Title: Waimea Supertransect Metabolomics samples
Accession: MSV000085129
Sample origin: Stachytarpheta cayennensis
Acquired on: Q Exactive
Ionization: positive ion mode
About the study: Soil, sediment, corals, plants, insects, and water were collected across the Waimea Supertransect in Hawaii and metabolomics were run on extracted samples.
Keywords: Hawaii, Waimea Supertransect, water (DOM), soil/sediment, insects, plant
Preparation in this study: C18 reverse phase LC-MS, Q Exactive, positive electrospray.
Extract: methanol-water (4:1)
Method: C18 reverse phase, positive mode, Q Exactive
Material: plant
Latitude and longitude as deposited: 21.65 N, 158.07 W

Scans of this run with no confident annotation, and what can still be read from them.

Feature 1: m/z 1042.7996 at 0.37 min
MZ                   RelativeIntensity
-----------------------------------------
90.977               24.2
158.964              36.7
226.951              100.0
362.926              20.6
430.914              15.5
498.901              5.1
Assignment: Probably not a sample metabolite as such: salt cluster ion, C15H11O26F6Na14+. (p = 0.90)

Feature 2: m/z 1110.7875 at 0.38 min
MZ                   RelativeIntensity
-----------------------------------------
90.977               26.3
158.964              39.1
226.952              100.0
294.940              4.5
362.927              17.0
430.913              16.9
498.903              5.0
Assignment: Probably not a sample metabolite as such: salt cluster ion, C16H12O28F6Na15+. (p = 0.89)

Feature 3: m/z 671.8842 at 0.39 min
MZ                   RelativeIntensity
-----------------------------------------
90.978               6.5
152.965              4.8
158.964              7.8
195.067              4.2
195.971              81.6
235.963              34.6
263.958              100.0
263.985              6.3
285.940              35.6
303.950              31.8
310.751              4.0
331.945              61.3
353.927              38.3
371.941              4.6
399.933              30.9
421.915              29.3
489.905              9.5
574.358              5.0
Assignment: Likely inorganic or metal-containing ion. (p = 0.80)

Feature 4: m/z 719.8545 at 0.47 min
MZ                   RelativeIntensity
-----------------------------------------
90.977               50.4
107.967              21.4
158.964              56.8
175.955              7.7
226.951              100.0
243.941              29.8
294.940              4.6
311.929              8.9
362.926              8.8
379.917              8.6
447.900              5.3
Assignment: Probably not a sample metabolite as such: salt cluster ion, C9H9NO21Na11+. (p = 0.83)

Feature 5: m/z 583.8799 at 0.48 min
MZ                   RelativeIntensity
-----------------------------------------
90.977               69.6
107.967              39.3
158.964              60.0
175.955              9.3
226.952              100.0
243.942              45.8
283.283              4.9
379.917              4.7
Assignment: Likely inorganic or metal-containing ion. (p = 0.80)

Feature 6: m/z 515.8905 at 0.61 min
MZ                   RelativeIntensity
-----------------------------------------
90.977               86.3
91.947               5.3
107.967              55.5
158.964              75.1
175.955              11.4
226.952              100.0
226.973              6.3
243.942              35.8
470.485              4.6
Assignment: Likely inorganic or metal-containing ion. (p = 0.80)

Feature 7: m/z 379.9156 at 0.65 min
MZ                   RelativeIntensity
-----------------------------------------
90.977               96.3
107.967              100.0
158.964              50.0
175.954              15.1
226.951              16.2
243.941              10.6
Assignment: Likely inorganic or metal-containing ion. (p = 0.80)

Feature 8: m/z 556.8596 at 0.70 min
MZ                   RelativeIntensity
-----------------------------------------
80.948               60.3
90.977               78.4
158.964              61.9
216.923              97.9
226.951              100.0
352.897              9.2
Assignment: Likely inorganic or metal-containing ion. (p = 0.80)

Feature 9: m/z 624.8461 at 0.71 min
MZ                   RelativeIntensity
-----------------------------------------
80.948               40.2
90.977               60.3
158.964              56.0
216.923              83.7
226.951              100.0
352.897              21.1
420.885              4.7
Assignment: Likely inorganic or metal-containing ion. (p = 0.80)

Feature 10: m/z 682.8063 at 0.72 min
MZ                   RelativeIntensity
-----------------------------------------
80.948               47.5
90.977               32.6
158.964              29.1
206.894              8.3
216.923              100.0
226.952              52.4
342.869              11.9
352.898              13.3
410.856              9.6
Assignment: Likely inorganic or metal-containing ion. (p = 0.80)

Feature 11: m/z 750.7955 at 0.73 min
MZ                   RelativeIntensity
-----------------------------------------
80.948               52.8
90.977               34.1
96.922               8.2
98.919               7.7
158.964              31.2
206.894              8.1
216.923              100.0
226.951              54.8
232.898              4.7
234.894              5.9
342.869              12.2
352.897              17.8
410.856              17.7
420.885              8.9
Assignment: Probably not a sample metabolite as such: salt cluster ion, C9H9O18Cl2Na12+. (p = 0.92)

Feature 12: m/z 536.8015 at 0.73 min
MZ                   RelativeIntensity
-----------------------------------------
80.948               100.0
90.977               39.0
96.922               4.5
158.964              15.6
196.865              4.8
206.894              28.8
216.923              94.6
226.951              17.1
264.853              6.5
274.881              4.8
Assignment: Likely inorganic or metal-containing ion. (p = 0.80)

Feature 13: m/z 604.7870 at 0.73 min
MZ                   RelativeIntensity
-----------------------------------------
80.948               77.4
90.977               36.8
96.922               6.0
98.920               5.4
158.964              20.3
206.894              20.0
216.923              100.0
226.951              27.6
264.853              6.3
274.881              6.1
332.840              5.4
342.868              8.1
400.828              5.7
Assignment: Likely inorganic or metal-containing ion. (p = 0.80)

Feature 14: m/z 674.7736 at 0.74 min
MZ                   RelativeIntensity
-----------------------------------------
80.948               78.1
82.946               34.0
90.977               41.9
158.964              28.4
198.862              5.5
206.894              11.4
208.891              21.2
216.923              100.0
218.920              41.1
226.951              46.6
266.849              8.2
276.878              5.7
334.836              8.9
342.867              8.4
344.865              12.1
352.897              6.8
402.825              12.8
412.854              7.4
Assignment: Likely inorganic or metal-containing ion. (p = 0.80)

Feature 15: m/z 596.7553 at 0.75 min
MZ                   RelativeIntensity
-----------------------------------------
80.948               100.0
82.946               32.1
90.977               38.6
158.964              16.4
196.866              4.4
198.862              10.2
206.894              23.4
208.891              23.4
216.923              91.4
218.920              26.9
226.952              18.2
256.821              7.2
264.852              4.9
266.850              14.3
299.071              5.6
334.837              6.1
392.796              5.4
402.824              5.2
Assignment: Likely inorganic or metal-containing ion. (p = 0.80)

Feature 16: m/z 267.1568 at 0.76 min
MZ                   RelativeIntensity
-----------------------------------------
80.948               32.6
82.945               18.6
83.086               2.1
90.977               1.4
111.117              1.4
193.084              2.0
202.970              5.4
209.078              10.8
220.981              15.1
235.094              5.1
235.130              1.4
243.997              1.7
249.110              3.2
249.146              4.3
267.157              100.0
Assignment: Neutral losses: H2O to 249.146.

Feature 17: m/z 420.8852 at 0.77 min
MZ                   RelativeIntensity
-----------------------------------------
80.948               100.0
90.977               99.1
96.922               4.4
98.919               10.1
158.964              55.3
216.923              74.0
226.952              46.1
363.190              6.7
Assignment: Likely inorganic or metal-containing ion. (p = 0.80)

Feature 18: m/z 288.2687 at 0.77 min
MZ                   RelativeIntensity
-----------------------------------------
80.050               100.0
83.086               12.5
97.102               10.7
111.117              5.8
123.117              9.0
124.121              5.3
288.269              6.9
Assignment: Best ion formula, uncertain: C20H34N+. (p = 0.89).
Candidates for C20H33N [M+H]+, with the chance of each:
- 2,4-bis(2-cyclohexylethyl)-1H-pyrrole, c1[nH]c(CCC2CCCCC2)cc1CCC1CCCCC1 (0.10)
- CC1CCC(C2CCC(C3CCC(C#N)CC3)CC2)CC1 (0.09)
- CCCC=CC1CCC(CCC2CCC(C#N)CC2)CC1 (0.04)
- not listed (0.77)
Peak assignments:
- 288.269: C20H34N+ (precursor)
- 123.117: C9H15+ loss of C11H19N
- 111.117: C8H15+ loss of C12H19N
- 97.102: C7H13+ loss of C13H21N
- 83.086: C6H11+
- 80.050: C5H6N+

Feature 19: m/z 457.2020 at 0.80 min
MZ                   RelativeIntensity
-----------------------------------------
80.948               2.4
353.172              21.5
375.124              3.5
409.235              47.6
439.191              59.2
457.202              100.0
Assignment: Unassigned.

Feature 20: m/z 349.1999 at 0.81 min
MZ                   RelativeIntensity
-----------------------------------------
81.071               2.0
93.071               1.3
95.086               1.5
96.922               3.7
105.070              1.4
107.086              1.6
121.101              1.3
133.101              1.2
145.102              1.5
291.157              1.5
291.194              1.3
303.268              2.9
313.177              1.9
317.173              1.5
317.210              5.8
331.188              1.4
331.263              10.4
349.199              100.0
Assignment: Ion C18H30NaO5+, likely [M+Na]+ of C18H30O5; structure open.

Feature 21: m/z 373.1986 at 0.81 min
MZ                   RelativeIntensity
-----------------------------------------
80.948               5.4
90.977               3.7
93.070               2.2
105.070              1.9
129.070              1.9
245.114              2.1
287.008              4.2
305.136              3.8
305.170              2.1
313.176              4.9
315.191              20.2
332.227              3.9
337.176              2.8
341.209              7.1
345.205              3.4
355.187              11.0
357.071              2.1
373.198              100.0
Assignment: Ion C20H30NaO5+, likely [M+Na]+ of C20H30O5; structure open.

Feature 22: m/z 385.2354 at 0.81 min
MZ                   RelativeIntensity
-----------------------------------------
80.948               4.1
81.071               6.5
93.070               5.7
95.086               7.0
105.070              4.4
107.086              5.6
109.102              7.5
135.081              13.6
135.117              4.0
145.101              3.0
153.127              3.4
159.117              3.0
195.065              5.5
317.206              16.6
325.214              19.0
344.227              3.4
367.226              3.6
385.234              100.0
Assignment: Best ion formula, uncertain: C22H34NaO4+. (p = 0.54).
Peak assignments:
- 385.234: C22H34NaO4+ (precursor)
- 367.226: C22H32NaO3+ loss of H2O
- 325.214: C20H30NaO2+ loss of C2H4O2
- 195.065: C10H11O4+ loss of C12H23Na
- 159.117: C12H15+
- 153.127: C10H17O+
- 145.101: C11H13+
- 135.117: C10H15+
- 135.081: C9H11O+
- 109.102: C8H13+
- 107.086: C8H11+
- 105.070: C8H9+
- 95.086: C7H11+
- 93.070: C7H9+
- 81.071: C6H9+

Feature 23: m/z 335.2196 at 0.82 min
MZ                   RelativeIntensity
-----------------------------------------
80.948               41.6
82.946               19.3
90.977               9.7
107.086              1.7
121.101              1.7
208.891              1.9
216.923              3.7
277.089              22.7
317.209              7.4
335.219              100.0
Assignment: Best ion formula, uncertain: C18H32NaO4+. This spectrum alone may not be enough to confirm it.

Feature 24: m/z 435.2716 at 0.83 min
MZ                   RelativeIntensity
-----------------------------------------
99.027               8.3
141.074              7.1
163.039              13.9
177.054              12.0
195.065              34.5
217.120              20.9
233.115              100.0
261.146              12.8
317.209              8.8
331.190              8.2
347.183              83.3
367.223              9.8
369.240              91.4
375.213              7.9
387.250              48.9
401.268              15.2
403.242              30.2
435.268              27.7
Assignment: Best ion formula, uncertain: C23H40NaO6+. (p = 0.59).
Candidates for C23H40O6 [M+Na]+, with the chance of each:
- Mexiprostil, CCCCC(C)(OC)C(O)C=CC1C(O)CC(=O)C1CCCCCCC(=O)OC (0.40)
- 3-methoxy Limaprost, CCCCC(C)CC(O)C=CC1C(O)CC(=O)C1CCCCC(CC(=O)O)OC (0.05)
- not listed (0.55)
Peak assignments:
- 435.268: C23H40NaO6+ (precursor)
- 387.250: C22H36NaO4+ loss of CH4O2
- 347.183: C18H28NaO5+ loss of C5H12O
- 317.209: C18H30NaO3+ loss of C5H10O3
- 233.115: C12H18NaO3+
- 217.120: C12H18NaO2+
- 195.065: C10H11O4+
- 177.054: C10H9O3+
- 163.039: C9H7O3+

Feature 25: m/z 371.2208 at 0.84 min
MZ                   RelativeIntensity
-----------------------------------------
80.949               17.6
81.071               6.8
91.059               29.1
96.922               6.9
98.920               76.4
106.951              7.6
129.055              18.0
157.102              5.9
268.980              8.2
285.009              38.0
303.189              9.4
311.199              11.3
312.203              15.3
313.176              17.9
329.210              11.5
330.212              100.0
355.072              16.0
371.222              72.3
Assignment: No annotation.
